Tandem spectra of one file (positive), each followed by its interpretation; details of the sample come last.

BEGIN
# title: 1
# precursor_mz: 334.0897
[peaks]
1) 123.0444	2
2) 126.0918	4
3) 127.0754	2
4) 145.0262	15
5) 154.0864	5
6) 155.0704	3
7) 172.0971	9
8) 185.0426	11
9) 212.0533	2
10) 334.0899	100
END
Tentative formulas, best first: C14H17NNaO7+ (87% of fragment height). Top candidate: [M+Na]+ of C14H17NO7. If C14H17NNaO7+: fragment formulas: 212.0533 C7H11NNaO5+, 185.0426 C6H10NaO5+, 172.0971 C8H14NO3+, 155.0704 C8H11O3+, 154.0864 C8H12NO2+, 145.0262 C7H6NaO2+, 127.0754 C7H11O2+, 126.0918 C7H12NO+, 123.0444 C7H7O2+. CE 27.5.

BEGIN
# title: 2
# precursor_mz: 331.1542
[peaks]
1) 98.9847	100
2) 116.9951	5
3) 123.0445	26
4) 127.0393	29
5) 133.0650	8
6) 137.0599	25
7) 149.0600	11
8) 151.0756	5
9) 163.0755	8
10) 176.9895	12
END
Ion C19H23O5+, likely [M+H]+ of C19H22O5; structure open. Much of the strong signal is not assigned to this ion. CE 27.5.

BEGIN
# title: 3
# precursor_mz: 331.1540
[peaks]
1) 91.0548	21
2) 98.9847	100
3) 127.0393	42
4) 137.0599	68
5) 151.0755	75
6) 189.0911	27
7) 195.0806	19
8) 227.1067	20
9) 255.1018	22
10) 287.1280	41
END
Ion C19H23O5+, likely [M+H]+ of C19H22O5; structure open. Estimated probability 0.84. CE 27.5.
Annotated peaks: 287.1280 C17H19O4+; 255.1018 C16H15O3+; 227.1067 C15H15O2+; 195.0806 C14H11O+; 189.0911 C12H13O2+; 151.0755 C9H11O2+; 137.0599 C8H9O2+; 127.0393 C6H7O3+; 91.0548 C7H7+

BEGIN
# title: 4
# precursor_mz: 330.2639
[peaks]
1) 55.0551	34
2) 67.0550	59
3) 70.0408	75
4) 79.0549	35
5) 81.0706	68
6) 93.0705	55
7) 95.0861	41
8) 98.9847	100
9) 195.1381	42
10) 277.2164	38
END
Ion formula C18H36NO4+; adduct and structure open. Estimated probability 0.99. CE 27.5.
Annotated peaks: 277.2164 C18H29O2+; 95.0861 C7H11+; 93.0705 C7H9+; 81.0706 C6H9+; 79.0549 C6H7+; 67.0550 C5H7+; 55.0551 C4H7+

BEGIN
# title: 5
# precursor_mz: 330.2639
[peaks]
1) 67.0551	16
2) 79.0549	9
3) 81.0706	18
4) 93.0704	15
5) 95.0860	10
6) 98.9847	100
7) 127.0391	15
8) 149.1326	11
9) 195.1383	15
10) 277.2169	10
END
Ion formula C18H36NO4+; adduct and structure open. Much of the strong signal is not assigned to this ion. CE 27.5.

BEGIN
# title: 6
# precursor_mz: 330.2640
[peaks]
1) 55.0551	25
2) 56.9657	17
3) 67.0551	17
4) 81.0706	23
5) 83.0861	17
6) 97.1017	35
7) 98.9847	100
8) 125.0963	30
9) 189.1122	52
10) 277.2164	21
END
Ion C18H36NO4+, likely [M+NH4]+ of C18H32O4; structure open. Estimated probability 0.90. CE 27.5.
Annotated peaks: 277.2164 C18H29O2+; 189.1122 C9H17O4+; 125.0963 C8H13O+; 97.1017 C7H13+; 83.0861 C6H11+; 81.0706 C6H9+; 67.0551 C5H7+; 55.0551 C4H7+

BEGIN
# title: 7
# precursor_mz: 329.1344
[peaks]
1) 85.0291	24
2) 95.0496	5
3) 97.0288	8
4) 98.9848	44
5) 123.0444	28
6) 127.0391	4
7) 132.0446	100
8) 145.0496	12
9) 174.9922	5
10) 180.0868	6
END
Tentatively Dhurrin, N#CC(OC1OC(CO)C(O)C(O)C1O)c1ccc(O)cc1 or a related isomer (C14H17NO7, [M+NH4]+). Estimated probability 0.66. CE 27.5.
Possible structures for C14H17NO7 [M+NH4]+ (probability): Dhurrin, N#CC(OC1OC(CO)C(O)C(O)C1O)c1ccc(O)cc1: 0.66; something else: 0.34
Annotated peaks: 180.0868 C6H14NO5+; 145.0496 C6H9O4+; 132.0446 C8H6NO+; 127.0391 C6H7O3+; 123.0444 C7H7O2+; 97.0288 C5H5O2+; 95.0496 C6H7O+; 85.0291 C4H5O2+

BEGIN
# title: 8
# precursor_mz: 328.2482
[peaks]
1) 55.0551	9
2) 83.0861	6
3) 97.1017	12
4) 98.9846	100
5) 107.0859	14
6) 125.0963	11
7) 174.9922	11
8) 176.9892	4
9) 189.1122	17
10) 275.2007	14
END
Ion formula C18H34NO4+; adduct and structure open. Much of the strong signal is not assigned to this ion. CE 27.5.

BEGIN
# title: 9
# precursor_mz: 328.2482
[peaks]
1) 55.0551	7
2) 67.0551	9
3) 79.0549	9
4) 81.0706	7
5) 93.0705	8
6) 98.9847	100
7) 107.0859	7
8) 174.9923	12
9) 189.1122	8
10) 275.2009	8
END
Ion C18H34NO4+, likely [M+NH4]+ of C18H30O4; structure open. Much of the strong signal is not assigned to this ion. CE 27.5.

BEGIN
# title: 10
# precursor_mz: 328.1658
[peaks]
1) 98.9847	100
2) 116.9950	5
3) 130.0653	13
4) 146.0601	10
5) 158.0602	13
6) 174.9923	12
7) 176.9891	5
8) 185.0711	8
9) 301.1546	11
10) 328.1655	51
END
Precursor loses HCN to 301.1546. Fragments with one fitting formula: 130.0653 C9H8N+. CE 27.5.

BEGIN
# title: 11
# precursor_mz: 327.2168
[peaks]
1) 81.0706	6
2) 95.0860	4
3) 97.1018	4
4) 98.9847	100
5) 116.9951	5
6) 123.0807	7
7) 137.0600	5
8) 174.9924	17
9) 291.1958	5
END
Ion C18H31O5+, likely [M+H]+ of C18H30O5; structure open. Much of the strong signal is not assigned to this ion. CE 27.5.

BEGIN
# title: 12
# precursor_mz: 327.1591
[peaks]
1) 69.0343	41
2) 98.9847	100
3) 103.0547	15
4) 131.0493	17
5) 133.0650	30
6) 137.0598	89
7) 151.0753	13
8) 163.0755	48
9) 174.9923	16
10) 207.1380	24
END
Ion formula C20H23O4+; adduct and structure open. Estimated probability 1.00. CE 27.5.
Possible structures (probability): Secoisolariciresinol, COc1cc(CC(CO)C(CO)Cc2ccc(O)c(OC)c2)ccc1O as [M+H-2H2O]+: 0.30; CC=Cc1cc(OC)c2c(c1)C(C)C(c1ccc(O)c(OC)c1)O2 as [M+H]+: 0.05; something else: 0.65
Annotated peaks: 207.1380 C13H19O2+; 163.0755 C10H11O2+; 151.0753 C9H11O2+; 137.0598 C8H9O2+; 133.0650 C9H9O+; 131.0493 C9H7O+; 103.0547 C8H7+; 69.0343 C4H5O+

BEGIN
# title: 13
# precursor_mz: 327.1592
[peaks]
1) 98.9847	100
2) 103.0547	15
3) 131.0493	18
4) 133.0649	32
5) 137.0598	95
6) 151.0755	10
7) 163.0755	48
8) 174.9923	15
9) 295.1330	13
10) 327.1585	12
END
Ion formula C20H23O4+; adduct and structure open. Estimated probability 1.00. CE 27.5.
Possible structures (probability): Secoisolariciresinol, COc1cc(CC(CO)C(CO)Cc2ccc(O)c(OC)c2)ccc1O as [M+H-2H2O]+: 0.30; CC=Cc1cc(OC)c2c(c1)C(C)C(c1ccc(O)c(OC)c1)O2 as [M+H]+: 0.05; something else: 0.65
Annotated peaks: 327.1585 precursor; 295.1330 C19H19O3+; 163.0755 C10H11O2+; 151.0755 C9H11O2+; 137.0598 C8H9O2+; 133.0649 C9H9O+; 131.0493 C9H7O+; 103.0547 C8H7+

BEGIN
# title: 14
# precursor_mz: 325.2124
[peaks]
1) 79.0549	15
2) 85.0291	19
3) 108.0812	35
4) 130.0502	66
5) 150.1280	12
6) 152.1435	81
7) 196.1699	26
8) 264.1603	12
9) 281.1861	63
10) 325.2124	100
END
Precursor loses C5H7NO3 to 196.1699. Fragments with one fitting formula: 152.1435 C10H18N+, 150.1280 C10H16N+, 130.0502 C5H8NO3+, 108.0812 C7H10N+, 85.0291 C4H5O2+, 79.0549 C6H7+. CE 27.5.

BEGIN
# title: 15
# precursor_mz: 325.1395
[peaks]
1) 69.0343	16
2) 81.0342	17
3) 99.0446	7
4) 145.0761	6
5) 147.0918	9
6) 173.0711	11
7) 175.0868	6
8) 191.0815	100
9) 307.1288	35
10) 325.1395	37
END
[M+H]+ of C15H20N2O6, probably Quinoxalinedione + 2Methyl +, Cc1cc2[nH]c(=O)c(=O)n(CC(O)C(O)C(O)CO)c2cc1C. Likely class: Diazanaphthalenes. Estimated probability 0.83. CE 27.5.
Possible structures for C15H20N2O6 [M+H]+ (probability): Quinoxalinedione + 2Methyl +, Cc1cc2[nH]c(=O)c(=O)n(CC(O)C(O)C(O)CO)c2cc1C: 0.83; something else: 0.17
Annotated peaks: 325.1395 precursor; 307.1288 C15H19N2O5+; 191.0815 C10H11N2O2+ from *n1c(=O)c(=O)[nH]c2cc(C)c(C)cc21; 175.0868 C10H11N2O+; 173.0711 C10H9N2O+; 147.0918 C9H11N2+; 145.0761 C9H9N2+; 99.0446 C5H7O2+; 81.0342 C5H5O+; 69.0343 C4H5O+

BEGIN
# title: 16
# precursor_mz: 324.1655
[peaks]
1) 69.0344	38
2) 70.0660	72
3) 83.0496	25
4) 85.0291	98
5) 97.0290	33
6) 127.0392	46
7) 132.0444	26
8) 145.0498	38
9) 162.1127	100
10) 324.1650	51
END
Ion C13H26NO8+, likely [M+H]+ of C13H25NO8; structure open. Estimated probability 0.75. CE 27.5.
Annotated peaks: 324.1650 precursor; 162.1127 C7H16NO3+; 145.0498 C6H9O4+; 132.0444 C8H6NO+; 127.0392 C6H7O3+; 97.0290 C5H5O2+; 85.0291 C4H5O2+; 83.0496 C5H7O+; 70.0660 C4H8N+; 69.0344 C4H5O+

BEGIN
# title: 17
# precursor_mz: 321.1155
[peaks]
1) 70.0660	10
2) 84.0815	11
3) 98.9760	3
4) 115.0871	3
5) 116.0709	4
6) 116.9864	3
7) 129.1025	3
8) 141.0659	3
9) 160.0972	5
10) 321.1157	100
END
Fragments with one fitting formula: 160.0972 C7H14NO3+, 141.0659 C6H9N2O2+, 129.1025 C6H13N2O+, 116.0709 C5H10NO2+, 115.0871 C5H11N2O+, 84.0815 C5H10N+. CE 27.5.

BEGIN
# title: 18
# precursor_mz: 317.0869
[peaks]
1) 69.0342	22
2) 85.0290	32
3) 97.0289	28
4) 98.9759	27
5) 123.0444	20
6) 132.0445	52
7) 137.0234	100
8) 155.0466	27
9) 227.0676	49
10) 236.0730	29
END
Precursor loses C6H12O6 to 137.0234. Fragments with one fitting formula: 123.0444 C7H7O2+, 97.0289 C5H5O2+, 85.0290 C4H5O2+. CE 27.5.

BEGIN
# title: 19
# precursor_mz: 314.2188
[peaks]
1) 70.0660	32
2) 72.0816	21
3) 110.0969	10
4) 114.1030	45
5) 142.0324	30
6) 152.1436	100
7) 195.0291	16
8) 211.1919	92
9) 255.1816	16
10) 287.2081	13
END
Best ion formula, uncertain: C14H28N5O3+. This spectrum alone may not be enough to confirm it. Estimated probability 0.67. CE 27.5.
Annotated peaks: 287.2081 C13H27N4O3+; 255.1816 C12H23N4O2+; 211.1919 C11H23N4+; 152.1436 C10H18N+; 114.1030 C5H12N3+; 110.0969 C7H12N+; 72.0816 C4H10N+; 70.0660 C4H8N+

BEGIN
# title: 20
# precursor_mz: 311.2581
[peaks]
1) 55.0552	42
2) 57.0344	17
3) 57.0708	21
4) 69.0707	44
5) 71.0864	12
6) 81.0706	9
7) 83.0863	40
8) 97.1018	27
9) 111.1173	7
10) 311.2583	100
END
A weak lead: MG 16:1, C19H36O4, [M+H-H2O]+. Estimated probability 0.52. CE 27.5.
Annotated peaks: 311.2583 precursor; 111.1173 C8H15+; 97.1018 C7H13+; 83.0863 C6H11+; 81.0706 C6H9+; 71.0864 C5H11+; 69.0707 C5H9+; 57.0708 C4H9+; 57.0344 C3H5O+; 55.0552 C4H7+

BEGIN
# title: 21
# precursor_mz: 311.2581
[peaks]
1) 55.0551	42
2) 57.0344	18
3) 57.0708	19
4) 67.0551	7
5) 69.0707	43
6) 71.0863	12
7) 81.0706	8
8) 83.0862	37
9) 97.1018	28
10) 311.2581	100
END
A weak lead: MG 16:1, C19H36O4, [M+H-H2O]+. Estimated probability 0.52. CE 27.5.
Annotated peaks: 311.2581 precursor; 97.1018 C7H13+; 83.0862 C6H11+; 81.0706 C6H9+; 71.0863 C5H11+; 69.0707 C5H9+; 67.0551 C5H7+; 57.0708 C4H9+; 57.0344 C3H5O+; 55.0551 C4H7+

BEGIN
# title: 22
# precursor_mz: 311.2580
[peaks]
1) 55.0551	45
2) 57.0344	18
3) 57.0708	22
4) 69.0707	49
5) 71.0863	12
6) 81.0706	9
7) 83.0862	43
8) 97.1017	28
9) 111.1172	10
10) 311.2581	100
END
A weak lead: MG 16:1, C19H36O4, [M+H-H2O]+. Estimated probability 0.52. CE 27.5.
Annotated peaks: 311.2581 precursor; 111.1172 C8H15+; 97.1017 C7H13+; 83.0862 C6H11+; 81.0706 C6H9+; 71.0863 C5H11+; 69.0707 C5H9+; 57.0708 C4H9+; 57.0344 C3H5O+; 55.0551 C4H7+

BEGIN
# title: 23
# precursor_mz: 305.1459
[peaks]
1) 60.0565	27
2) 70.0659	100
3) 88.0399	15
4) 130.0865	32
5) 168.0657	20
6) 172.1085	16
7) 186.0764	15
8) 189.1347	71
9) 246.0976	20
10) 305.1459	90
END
Ion C11H21N4O6+, likely [M+H]+ of C11H20N4O6; structure open. Likely class: Carboxylic acids and derivatives. Estimated probability 0.81. CE 27.5.
Annotated peaks: 305.1459 precursor; 246.0976 C10H16NO6+; 189.1347 C7H17N4O2+; 186.0764 C8H12NO4+; 172.1085 C7H14N3O2+; 168.0657 C8H10NO3+; 130.0865 C6H12NO2+; 88.0399 C3H6NO2+; 70.0659 C4H8N+

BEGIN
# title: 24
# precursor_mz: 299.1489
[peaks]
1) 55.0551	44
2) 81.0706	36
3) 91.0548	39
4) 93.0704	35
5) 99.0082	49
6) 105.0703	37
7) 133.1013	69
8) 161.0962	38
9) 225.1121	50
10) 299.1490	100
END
Ion C15H23O6+, likely [M+H]+ of C15H22O6; structure open. Estimated probability 0.80. CE 27.5.
Annotated peaks: 299.1490 precursor; 225.1121 C12H17O4+; 161.0962 C11H13O+; 133.1013 C10H13+; 105.0703 C8H9+; 99.0082 C4H3O3+; 93.0704 C7H9+; 91.0548 C7H7+; 81.0706 C6H9+; 55.0551 C4H7+

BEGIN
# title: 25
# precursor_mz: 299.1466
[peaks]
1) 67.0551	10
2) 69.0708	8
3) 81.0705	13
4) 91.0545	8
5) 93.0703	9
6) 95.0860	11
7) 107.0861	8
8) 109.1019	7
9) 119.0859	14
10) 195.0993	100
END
Tentative formulas, best first: C13H24NaO6+ (75% of fragment height). Fragments with one fitting formula: 119.0859 C9H11+, 109.1019 C8H13+, 107.0861 C8H11+, 95.0860 C7H11+, 93.0703 C7H9+, 91.0545 C7H7+, 81.0705 C6H9+. CE 27.5.

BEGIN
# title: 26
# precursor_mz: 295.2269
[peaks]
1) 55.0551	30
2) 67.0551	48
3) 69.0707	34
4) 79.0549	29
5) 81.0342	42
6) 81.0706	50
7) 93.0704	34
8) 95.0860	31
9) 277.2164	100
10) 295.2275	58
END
A weak lead: FA 18:3;O, C18H30O3, [M+H]+. Estimated probability 0.55. CE 27.5.
Annotated peaks: 295.2275 precursor; 277.2164 C18H29O2+; 95.0860 C7H11+; 93.0704 C7H9+; 81.0706 C6H9+; 81.0342 C5H5O+; 79.0549 C6H7+; 69.0707 C5H9+; 67.0551 C5H7+; 55.0551 C4H7+

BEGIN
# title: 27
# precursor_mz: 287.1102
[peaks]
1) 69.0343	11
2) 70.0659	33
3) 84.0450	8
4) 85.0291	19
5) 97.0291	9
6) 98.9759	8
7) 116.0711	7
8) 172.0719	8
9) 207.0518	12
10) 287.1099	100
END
Fragments with one fitting formula: 172.0719 C6H10N3O3+, 116.0711 C5H10NO2+, 97.0291 C5H5O2+, 85.0291 C4H5O2+, 84.0450 C4H6NO+. CE 27.5.

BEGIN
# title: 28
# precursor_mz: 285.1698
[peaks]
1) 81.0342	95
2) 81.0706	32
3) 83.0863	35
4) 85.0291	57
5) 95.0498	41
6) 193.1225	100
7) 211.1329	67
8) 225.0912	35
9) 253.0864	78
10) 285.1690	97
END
Ion C15H25O5+, likely [M+H]+ of C15H24O5; structure open. Estimated probability 0.71. CE 27.5.
Possible structures for C15H24O5 [M+H]+ (probability): O=C(CCCCCCCc1ccco1)OCC(O)CO (in silico): 0.11; CCC=CCC1C(=O)CCC1CC(=O)OCC(O)CO: 0.10; something else: 0.79
Annotated peaks: 285.1690 precursor; 211.1329 C12H19O3+; 193.1225 C12H17O2+; 95.0498 C6H7O+; 85.0291 C4H5O2+; 83.0863 C6H11+; 81.0706 C6H9+; 81.0342 C5H5O+

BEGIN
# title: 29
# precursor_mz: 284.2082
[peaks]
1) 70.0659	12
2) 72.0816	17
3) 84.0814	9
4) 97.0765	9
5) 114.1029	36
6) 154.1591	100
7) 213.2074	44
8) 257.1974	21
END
Tentative formulas, best first: C13H26N5O2+ (82% of fragment height). Precursor loses HCN to 257.1974. Fragments with one fitting formula: 154.1591 C10H20N+, 114.1029 C5H12N3+, 97.0765 C5H9N2+, 84.0814 C5H10N+. CE 27.5.

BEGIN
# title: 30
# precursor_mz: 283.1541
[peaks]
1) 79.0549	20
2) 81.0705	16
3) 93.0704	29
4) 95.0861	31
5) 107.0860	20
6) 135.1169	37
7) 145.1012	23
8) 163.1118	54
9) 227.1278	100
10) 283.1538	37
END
Ion C15H23O5+, likely [M+H]+ of C15H22O5; structure open. Estimated probability 0.81. CE 27.5.
Annotated peaks: 283.1538 precursor; 227.1278 C12H19O4+; 163.1118 C11H15O+; 145.1012 C11H13+; 135.1169 C10H15+; 107.0860 C8H11+; 95.0861 C7H11+; 93.0704 C7H9+; 81.0705 C6H9+; 79.0549 C6H7+

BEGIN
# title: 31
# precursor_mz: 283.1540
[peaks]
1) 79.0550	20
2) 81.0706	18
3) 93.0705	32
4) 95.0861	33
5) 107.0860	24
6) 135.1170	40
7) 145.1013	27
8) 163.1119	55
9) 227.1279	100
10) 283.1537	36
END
Ion C15H23O5+, likely [M+H]+ of C15H22O5; structure open. Estimated probability 0.81. CE 27.5.
Annotated peaks: 283.1537 precursor; 227.1279 C12H19O4+; 163.1119 C11H15O+; 145.1013 C11H13+; 135.1170 C10H15+; 107.0860 C8H11+; 95.0861 C7H11+; 93.0705 C7H9+; 81.0706 C6H9+; 79.0550 C6H7+

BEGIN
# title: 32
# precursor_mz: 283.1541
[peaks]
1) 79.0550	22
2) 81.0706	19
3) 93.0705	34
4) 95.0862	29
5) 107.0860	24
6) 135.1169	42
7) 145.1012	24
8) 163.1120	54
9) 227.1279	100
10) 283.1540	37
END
Ion C15H23O5+, likely [M+H]+ of C15H22O5; structure open. Estimated probability 0.81. CE 27.5.
Annotated peaks: 283.1540 precursor; 227.1279 C12H19O4+; 163.1120 C11H15O+; 145.1012 C11H13+; 135.1169 C10H15+; 107.0860 C8H11+; 95.0862 C7H11+; 93.0705 C7H9+; 81.0706 C6H9+; 79.0550 C6H7+

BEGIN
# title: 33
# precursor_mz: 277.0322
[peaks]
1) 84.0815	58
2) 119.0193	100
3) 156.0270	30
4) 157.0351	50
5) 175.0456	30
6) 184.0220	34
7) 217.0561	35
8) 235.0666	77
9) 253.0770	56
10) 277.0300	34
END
No confident match or formula. CE 27.5.

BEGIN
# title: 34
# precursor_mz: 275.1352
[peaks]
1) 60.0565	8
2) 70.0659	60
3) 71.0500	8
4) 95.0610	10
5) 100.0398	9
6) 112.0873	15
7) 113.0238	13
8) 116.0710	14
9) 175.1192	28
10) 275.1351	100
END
Tentatively 5-carbamimidamido-2-(3-carboxypropanoylamino)pentanoic acid, NC(N)=NCCCC(NC(=O)CCC(=O)O)C(=O)O or a related isomer (C10H18N4O5, [M+H]+). Likely class: Carboxylic acids and derivatives. Estimated probability 0.53. CE 27.5.
Possible structures for C10H18N4O5 [M+H]+ (probability): 5-carbamimidamido-2-(3-carboxypropanoylamino)pentanoic acid, NC(N)=NCCCC(NC(=O)CCC(=O)O)C(=O)O: 0.11; something else: 0.89
Annotated peaks: 275.1351 precursor; 175.1192 C6H15N4O2+; 116.0710 C5H10NO2+; 113.0238 C5H5O3+; 112.0873 C5H10N3+; 100.0398 C4H6NO2+; 95.0610 C5H7N2+; 71.0500 C4H7O+; 70.0659 C4H8N+

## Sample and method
Organism listed for the study: Macadamia ternifolia
Instrument: Q Exactive
Title: Reference metabolome of Macadamia ternifolia, several tissues, redundant spectra removed
